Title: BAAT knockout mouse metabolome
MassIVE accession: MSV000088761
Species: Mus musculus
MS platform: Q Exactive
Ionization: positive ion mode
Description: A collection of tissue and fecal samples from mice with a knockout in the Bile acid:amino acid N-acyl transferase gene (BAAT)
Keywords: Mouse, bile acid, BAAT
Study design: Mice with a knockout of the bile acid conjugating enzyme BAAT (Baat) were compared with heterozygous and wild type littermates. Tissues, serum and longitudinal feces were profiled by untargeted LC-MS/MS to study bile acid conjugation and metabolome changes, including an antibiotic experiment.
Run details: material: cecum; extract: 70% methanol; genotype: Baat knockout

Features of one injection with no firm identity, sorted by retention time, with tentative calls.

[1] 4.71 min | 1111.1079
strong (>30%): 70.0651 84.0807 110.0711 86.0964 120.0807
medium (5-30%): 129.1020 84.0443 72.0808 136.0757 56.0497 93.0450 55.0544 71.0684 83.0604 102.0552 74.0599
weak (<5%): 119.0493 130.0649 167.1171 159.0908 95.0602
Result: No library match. No formula scored well. Fragments with one fitting formula: 136.0757 C8H10NO+, 129.1020 C6H13N2O+, 120.0807 C8H10N+, 110.0711 C5H8N3+, 102.0552 C4H8NO2+, 93.0450 C5H5N2+, 86.0964 C5H12N+, 84.0807 C5H10N+, 84.0443 C4H6NO+, 83.0604 C4H7N2+, 74.0599 C3H8NO+, 72.0808 C4H10N+, 70.0651 C4H8N+, 56.0497 C3H6N+, 55.0544 C4H7+.

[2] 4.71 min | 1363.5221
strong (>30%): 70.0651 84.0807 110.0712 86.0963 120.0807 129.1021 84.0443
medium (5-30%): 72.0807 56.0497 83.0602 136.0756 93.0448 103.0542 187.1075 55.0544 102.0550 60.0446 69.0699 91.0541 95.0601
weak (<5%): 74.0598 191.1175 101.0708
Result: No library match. No formula scored well. Fragments with one fitting formula: 136.0756 C8H10NO+, 129.1021 C6H13N2O+, 120.0807 C8H10N+, 110.0712 C5H8N3+, 103.0542 C8H7+, 102.0550 C4H8NO2+, 95.0601 C5H7N2+, 93.0448 C5H5N2+, 91.0541 C7H7+, 86.0963 C5H12N+, 84.0807 C5H10N+, 84.0443 C4H6NO+, 83.0602 C4H7N2+, 72.0807 C4H10N+, 70.0651 C4H8N+, 69.0699 C5H9+, 60.0446 C2H6NO+, 56.0497 C3H6N+, 55.0544 C4H7+.

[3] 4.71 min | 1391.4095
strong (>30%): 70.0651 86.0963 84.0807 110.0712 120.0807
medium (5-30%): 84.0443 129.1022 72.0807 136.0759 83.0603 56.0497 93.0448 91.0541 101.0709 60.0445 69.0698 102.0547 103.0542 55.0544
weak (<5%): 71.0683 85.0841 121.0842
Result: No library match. No formula scored well. Fragments with one fitting formula: 136.0759 C8H10NO+, 129.1022 C6H13N2O+, 120.0807 C8H10N+, 110.0712 C5H8N3+, 103.0542 C8H7+, 102.0547 C4H8NO2+, 101.0709 C4H9N2O+, 93.0448 C5H5N2+, 91.0541 C7H7+, 86.0963 C5H12N+, 84.0807 C5H10N+, 84.0443 C4H6NO+, 83.0603 C4H7N2+, 72.0807 C4H10N+, 70.0651 C4H8N+, 69.0698 C5H9+, 60.0445 C2H6NO+, 56.0497 C3H6N+, 55.0544 C4H7+.
